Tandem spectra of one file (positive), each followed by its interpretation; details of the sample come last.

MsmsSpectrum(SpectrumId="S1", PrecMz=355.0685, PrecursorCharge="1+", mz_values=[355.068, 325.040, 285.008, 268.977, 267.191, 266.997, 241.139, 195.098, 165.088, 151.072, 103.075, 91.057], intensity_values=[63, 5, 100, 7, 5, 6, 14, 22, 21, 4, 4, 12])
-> Reads as siloxane background ion. Elutes at 413 s.

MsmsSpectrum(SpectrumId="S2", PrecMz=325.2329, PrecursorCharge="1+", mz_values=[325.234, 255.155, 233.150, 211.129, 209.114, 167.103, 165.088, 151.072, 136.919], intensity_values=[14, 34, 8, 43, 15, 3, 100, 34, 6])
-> Ranked ion formulas (unconfirmed): C17H34NaO4+, score 0.21. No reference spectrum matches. Elutes at 419 s.

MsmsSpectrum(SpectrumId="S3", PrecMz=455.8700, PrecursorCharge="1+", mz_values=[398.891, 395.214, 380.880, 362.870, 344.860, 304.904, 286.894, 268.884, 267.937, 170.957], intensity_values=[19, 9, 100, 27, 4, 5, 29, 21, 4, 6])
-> Reads as inorganic or metal-containing ion. Elutes at 362 s.

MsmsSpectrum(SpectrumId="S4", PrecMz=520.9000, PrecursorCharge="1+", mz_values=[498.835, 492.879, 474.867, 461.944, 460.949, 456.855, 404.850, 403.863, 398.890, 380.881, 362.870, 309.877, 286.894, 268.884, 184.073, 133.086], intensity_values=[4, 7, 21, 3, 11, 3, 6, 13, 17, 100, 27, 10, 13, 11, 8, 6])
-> Reads as inorganic or metal-containing ion. Elutes at 403 s.

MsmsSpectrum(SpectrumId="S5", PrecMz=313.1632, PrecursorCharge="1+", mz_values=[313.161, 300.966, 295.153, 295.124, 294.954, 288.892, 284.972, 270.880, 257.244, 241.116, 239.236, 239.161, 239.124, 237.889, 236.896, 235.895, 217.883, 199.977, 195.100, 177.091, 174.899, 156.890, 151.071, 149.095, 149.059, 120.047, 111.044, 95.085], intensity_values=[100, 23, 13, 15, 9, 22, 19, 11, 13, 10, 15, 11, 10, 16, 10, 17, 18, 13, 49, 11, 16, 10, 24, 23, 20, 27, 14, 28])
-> Ion formula probably C16H25O6+. Elutes at 381 s.

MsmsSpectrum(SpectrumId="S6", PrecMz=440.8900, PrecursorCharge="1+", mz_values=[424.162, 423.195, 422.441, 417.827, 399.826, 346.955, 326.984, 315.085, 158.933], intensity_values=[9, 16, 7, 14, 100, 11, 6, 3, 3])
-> Reads as inorganic or metal-containing ion. This scan alone may not settle the call. Elutes at 369 s.

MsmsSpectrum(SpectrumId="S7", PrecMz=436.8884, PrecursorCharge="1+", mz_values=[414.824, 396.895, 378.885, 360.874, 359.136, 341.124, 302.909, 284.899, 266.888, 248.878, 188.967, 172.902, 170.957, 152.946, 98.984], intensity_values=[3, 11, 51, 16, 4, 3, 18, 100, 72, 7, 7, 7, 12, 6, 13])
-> Reads as inorganic or metal-containing ion. Elutes at 379 s.

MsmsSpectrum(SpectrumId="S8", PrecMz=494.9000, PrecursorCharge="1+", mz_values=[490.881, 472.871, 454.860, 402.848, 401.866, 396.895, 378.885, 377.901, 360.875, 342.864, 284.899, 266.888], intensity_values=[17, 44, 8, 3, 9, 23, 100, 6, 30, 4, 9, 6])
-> Reads as inorganic or metal-containing ion. Elutes at 386 s.

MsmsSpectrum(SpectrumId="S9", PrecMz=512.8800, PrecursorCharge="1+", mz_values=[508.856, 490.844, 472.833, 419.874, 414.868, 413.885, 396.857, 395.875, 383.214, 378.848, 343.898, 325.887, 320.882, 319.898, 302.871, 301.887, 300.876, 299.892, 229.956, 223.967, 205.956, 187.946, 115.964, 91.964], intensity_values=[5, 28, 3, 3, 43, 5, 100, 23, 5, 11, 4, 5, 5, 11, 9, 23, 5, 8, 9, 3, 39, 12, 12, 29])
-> Reads as inorganic or metal-containing ion. Elutes at 398 s.

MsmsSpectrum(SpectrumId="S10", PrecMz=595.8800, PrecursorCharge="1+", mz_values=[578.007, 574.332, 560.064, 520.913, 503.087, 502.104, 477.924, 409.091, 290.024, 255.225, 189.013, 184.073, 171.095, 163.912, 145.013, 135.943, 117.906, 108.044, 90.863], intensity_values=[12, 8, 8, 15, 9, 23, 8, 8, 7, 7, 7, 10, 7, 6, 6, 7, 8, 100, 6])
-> By mass alone: 145.013 C5H5O5+, 108.044 C6H6NO+. Formula: undetermined. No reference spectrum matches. Elutes at 392 s.

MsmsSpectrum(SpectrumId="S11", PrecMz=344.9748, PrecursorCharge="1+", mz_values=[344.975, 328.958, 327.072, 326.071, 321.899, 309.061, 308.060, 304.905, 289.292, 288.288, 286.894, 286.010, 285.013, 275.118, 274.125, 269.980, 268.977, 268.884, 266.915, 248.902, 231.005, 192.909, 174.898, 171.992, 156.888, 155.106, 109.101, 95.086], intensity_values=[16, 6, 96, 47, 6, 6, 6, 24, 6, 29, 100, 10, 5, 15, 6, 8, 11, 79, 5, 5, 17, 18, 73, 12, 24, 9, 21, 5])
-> By mass alone: 109.101 C8H13+, 95.086 C7H11+. Formula: undetermined. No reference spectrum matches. Elutes at 366 s.

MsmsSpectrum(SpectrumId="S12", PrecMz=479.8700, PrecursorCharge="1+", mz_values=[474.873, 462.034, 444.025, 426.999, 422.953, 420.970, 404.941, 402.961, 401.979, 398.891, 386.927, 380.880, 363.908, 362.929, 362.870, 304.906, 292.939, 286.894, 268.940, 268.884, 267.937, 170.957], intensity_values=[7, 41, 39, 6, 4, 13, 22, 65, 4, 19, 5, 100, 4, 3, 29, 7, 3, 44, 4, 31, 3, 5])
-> Reads as inorganic or metal-containing ion. Elutes at 372 s.

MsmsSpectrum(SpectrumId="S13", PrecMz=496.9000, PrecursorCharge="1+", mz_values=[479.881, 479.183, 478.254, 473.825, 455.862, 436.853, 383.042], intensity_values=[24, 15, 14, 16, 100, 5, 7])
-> Reads as inorganic or metal-containing ion. This scan alone may not settle the call. Elutes at 392 s.

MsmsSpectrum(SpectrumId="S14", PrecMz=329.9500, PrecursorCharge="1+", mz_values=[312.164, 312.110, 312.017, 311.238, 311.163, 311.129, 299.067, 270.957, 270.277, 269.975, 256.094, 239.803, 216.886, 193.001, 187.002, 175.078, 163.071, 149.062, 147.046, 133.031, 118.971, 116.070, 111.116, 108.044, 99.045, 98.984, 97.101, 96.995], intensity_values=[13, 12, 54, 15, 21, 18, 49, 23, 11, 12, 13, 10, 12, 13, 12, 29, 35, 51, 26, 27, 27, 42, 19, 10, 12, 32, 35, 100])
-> By mass alone: 116.070 C5H10NO2+, 111.116 C8H15+, 108.044 C6H6NO+, 97.101 C7H13+. Formula: undetermined. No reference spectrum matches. Elutes at 410 s.

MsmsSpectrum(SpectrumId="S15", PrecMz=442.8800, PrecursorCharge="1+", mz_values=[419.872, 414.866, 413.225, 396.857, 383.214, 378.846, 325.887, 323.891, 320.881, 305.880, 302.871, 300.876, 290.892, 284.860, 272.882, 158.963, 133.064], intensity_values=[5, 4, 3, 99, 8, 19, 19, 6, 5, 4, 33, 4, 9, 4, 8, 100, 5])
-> Reads as inorganic or metal-containing ion. Elutes at 369 s.

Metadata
Species: Homo sapiens
Acquired on: LTQ Orbitrap Velos
Preparation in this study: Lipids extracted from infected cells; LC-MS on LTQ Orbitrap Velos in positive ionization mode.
Dose: MOI 5
Material: cells
Time: 72 h post-infection
Method: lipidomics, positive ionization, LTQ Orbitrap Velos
Strain: 2B4
Treatment: mock infection
Data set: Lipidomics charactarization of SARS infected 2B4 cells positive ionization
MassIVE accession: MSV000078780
